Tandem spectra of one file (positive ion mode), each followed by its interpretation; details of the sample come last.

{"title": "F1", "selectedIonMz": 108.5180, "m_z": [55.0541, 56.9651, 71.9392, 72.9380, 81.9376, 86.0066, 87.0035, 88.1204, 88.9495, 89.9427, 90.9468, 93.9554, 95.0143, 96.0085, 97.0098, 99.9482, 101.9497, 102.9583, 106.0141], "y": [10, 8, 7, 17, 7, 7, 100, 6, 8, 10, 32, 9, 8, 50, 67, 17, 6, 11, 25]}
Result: Not annotated. Eluted at 585 s.

{"title": "F2", "selectedIonMz": 273.1395, "m_z": [71.0883, 74.9360, 79.0552, 80.9495, 90.0562, 97.1036, 104.0666, 106.0654, 107.0797, 120.9821, 133.9750, 146.9665, 150.0556, 151.9823, 154.0693, 156.0795, 167.0720, 168.0714, 175.0283, 180.0803, 180.9773, 181.0917, 182.0945, 183.1019, 185.9201, 195.0894, 209.8905, 210.9239, 211.0663, 212.1156, 247.1292, 251.9585, 252.0838, 253.2130, 258.1129, 273.1387], "y": [6, 4, 3, 3, 5, 5, 4, 11, 3, 4, 4, 5, 3, 3, 4, 4, 41, 6, 4, 100, 4, 30, 10, 4, 3, 3, 3, 7, 4, 4, 5, 6, 4, 4, 4, 24], "ann": ["", "", "", "", "", "", "", "C7H8N+", "", "", "", "", "", "", "", "", "C12H9N+•", "", "", "C13H10N+ loss of C6H7N", "", "", "", "", "", "", "", "", "", "", "", "", "", "", "", "C19H17N2+ (precursor)"]}
Result: Ion formula probably C19H17N2+. A better scan would help confirm this. Eluted at 587 s.

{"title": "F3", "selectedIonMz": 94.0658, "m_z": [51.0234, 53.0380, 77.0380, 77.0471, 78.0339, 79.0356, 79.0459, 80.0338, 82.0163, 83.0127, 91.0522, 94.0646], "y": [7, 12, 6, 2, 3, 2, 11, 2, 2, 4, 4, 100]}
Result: Not annotated. Eluted at 590 s.

{"title": "F4", "selectedIonMz": 273.1391, "m_z": [66.0480, 77.0574, 79.0534, 81.0720, 91.0591, 106.0643, 107.0743, 133.9780, 136.0492, 138.0399, 146.0392, 154.0648, 155.8784, 166.0699, 167.0733, 168.0786, 174.1420, 180.0810, 180.9877, 181.0882, 182.0919, 191.0679, 194.0959, 204.9948, 208.8723, 244.1065, 246.1215, 248.9098, 251.9138, 251.9465, 253.0207, 254.2455, 256.9424, 258.1111, 270.1209, 273.1370], "y": [4, 4, 4, 3, 3, 11, 7, 6, 3, 4, 3, 6, 3, 4, 50, 11, 5, 100, 4, 34, 8, 5, 6, 3, 3, 5, 3, 3, 4, 4, 3, 3, 5, 6, 3, 25], "ann": ["", "", "", "", "", "C7H8N+", "", "", "", "", "", "C11H8N+", "", "", "C12H9N+•", "", "", "C13H10N+ loss of C6H7N", "", "C13H11N+•", "", "", "C14H12N+ loss of C5H5N", "", "", "", "", "", "", "", "", "", "", "", "", "C19H17N2+ (precursor)"]}
Result: Ion formula probably C19H17N2+. A better scan would help confirm this. Eluted at 589 s.

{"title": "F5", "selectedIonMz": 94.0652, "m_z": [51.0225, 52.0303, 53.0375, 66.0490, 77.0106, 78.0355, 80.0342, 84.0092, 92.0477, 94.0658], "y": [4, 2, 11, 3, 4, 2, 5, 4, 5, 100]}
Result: Ion formula probably C6H8N+. Eluted at 591 s.

{"title": "F6", "selectedIonMz": 102.1279, "m_z": [46.0654, 46.9424, 55.0544, 56.9645, 57.9363, 58.0655, 58.9953, 59.0602, 60.0441, 60.0624, 72.0818, 74.0893, 74.0974, 75.1000, 78.9972, 79.0162, 90.0192, 94.9448, 95.0526, 98.0290, 99.0238, 100.0280, 100.0748, 102.1269], "y": [20, 6, 4, 14, 11, 79, 8, 10, 8, 8, 5, 6, 27, 4, 6, 5, 4, 4, 16, 3, 3, 4, 4, 100], "ann": ["C2H8N+ loss of C4H8", "", "C4H7+ loss of C2H9N", "", "", "C3H8N+ loss of C3H8", "", "", "", "", "", "", "C4H12N+ loss of C2H4", "", "", "", "", "", "", "", "", "", "", "C6H16N+ (precursor)"]}
Result: C6H16N+; most likely C6H15N as [M+H]+. No structure assigned. Likely class: Organonitrogen compounds. A better scan would help confirm this. Eluted at 589 s.
Possible structures for C6H15N [M+H]+ (probability): Triethylamine, CCN(CC)CC, p=0.46 | not listed, p=0.54

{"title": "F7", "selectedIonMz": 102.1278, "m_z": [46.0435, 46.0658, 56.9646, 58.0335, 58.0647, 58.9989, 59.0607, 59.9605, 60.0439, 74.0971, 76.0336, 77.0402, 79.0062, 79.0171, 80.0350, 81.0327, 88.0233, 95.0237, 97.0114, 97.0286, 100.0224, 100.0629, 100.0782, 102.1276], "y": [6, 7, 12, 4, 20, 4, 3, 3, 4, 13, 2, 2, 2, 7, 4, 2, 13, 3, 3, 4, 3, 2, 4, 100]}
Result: [M+H]+ of C6H15N; best candidate, uncertain: Triethylamine, CCN(CC)CC. Eluted at 587 s.

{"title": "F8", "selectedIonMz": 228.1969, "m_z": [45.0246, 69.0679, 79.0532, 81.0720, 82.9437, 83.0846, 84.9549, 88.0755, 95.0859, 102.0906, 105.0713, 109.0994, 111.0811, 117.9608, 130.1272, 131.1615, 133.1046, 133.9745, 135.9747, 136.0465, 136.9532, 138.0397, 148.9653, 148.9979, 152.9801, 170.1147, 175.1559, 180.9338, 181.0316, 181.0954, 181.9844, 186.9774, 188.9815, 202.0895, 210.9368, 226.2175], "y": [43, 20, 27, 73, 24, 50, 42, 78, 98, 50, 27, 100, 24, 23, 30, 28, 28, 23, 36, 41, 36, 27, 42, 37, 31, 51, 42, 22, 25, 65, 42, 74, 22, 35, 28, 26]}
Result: The ion is C13H26NO2+. A better scan would help confirm this. Some main peaks are unassigned, so the spectrum may be mixed. Eluted at 593 s.

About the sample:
Acquired on: UHPLC-ESI-MS qTof
Run type: blank
Study: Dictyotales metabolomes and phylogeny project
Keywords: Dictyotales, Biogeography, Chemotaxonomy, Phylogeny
